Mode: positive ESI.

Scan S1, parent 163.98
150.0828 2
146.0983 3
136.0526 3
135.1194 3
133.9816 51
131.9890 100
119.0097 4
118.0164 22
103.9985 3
Likely inorganic or metal-containing ion. This scan alone may not settle the call. Estimated probability 0.78. Retention 0.3 min.

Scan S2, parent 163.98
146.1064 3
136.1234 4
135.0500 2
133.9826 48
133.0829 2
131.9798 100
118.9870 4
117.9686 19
Likely inorganic or metal-containing ion. Estimated probability 0.65. Retention 0.3 min.

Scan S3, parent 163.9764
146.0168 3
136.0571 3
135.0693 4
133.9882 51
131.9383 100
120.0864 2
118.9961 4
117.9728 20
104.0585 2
Likely inorganic or metal-containing ion. This scan alone may not settle the call. Estimated probability 0.69. Retention 0.3 min.

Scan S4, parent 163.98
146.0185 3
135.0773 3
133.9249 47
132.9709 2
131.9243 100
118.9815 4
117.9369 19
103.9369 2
Likely inorganic or metal-containing ion. Estimated probability 0.80. Retention 0.3 min.

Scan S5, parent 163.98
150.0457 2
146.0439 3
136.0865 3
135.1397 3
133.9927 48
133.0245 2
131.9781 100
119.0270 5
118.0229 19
Likely inorganic or metal-containing ion. This scan alone may not settle the call. Estimated probability 0.78. Retention 0.4 min.

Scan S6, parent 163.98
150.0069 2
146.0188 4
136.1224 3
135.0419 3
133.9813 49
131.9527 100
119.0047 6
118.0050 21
Likely iron adduct ion: FeC6H6NO+. This scan alone may not settle the call. Estimated probability 0.89. Retention 0.4 min.

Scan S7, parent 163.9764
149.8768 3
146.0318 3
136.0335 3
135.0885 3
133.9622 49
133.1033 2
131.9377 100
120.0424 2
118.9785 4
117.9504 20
Likely inorganic or metal-containing ion. Estimated probability 0.65. Retention 0.4 min.

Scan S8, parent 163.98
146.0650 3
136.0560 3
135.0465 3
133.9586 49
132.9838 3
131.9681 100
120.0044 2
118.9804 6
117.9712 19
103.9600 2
Likely inorganic or metal-containing ion. This scan alone may not settle the call. Estimated probability 0.78. Retention 0.4 min.

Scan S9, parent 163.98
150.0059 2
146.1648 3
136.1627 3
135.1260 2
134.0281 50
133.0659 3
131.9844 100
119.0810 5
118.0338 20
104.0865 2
Likely inorganic or metal-containing ion. This scan alone may not settle the call. Estimated probability 0.78. Retention 0.4 min.

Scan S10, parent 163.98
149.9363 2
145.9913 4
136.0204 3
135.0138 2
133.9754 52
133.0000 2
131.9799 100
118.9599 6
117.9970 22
Likely inorganic or metal-containing ion. This scan alone may not settle the call. Estimated probability 0.78. Retention 0.4 min.

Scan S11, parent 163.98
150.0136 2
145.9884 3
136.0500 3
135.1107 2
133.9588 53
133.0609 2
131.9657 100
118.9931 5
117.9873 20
Likely inorganic or metal-containing ion. This scan alone may not settle the call. Estimated probability 0.78. Retention 0.5 min.

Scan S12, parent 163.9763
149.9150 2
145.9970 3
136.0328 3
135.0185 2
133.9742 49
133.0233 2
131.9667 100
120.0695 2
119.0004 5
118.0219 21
Likely inorganic or metal-containing ion. This scan alone may not settle the call. Estimated probability 0.75. Retention 0.5 min.

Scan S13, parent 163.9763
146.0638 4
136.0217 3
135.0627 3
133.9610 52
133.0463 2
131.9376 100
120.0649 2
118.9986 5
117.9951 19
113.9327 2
Likely inorganic or metal-containing ion. This scan alone may not settle the call. Estimated probability 0.75. Retention 0.5 min.

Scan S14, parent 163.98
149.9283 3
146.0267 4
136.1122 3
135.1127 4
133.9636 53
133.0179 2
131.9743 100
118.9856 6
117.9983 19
Likely inorganic or metal-containing ion. This scan alone may not settle the call. Estimated probability 0.78. Retention 0.5 min.

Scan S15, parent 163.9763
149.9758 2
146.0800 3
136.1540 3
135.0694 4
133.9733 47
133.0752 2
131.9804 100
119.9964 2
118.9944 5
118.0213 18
Likely nickel adduct ion: NiC7H6O+. This scan alone may not settle the call. Estimated probability 0.64. Retention 0.5 min.

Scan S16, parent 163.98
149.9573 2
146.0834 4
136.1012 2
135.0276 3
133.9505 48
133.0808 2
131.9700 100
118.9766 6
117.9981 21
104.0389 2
Likely inorganic or metal-containing ion. This scan alone may not settle the call. Estimated probability 0.78. Retention 0.6 min.

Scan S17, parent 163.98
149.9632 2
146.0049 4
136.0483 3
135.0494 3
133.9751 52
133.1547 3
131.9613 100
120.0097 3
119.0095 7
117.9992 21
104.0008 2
Likely inorganic or metal-containing ion. This scan alone may not settle the call. Estimated probability 0.78. Retention 0.6 min.

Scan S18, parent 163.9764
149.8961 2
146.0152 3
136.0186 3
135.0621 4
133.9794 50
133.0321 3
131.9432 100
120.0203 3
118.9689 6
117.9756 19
Likely inorganic or metal-containing ion. This scan alone may not settle the call. Estimated probability 0.75. Retention 0.6 min.

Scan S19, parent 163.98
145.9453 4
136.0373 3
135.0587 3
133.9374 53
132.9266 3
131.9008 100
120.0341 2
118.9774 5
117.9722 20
Likely inorganic or metal-containing ion. This scan alone may not settle the call. Estimated probability 0.78. Retention 0.6 min.

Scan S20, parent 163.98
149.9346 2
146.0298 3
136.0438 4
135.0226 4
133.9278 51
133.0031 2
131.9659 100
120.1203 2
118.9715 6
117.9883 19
Likely inorganic or metal-containing ion. This scan alone may not settle the call. Estimated probability 0.78. Retention 0.6 min.

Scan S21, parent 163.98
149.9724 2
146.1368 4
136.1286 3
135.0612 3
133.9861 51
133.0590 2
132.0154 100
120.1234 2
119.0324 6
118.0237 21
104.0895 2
Likely iron adduct ion: FeC6H6NO+. This scan alone may not settle the call. Estimated probability 0.89. Retention 0.7 min.

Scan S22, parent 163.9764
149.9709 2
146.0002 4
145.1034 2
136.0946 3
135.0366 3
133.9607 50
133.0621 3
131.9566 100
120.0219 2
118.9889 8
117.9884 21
Likely inorganic or metal-containing ion. This scan alone may not settle the call. Estimated probability 0.76. Retention 0.7 min.

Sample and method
MS platform: LTQ Orbitrap Velos (Thermo Scientific)
Sample metadata: run type: pooled QC
Study: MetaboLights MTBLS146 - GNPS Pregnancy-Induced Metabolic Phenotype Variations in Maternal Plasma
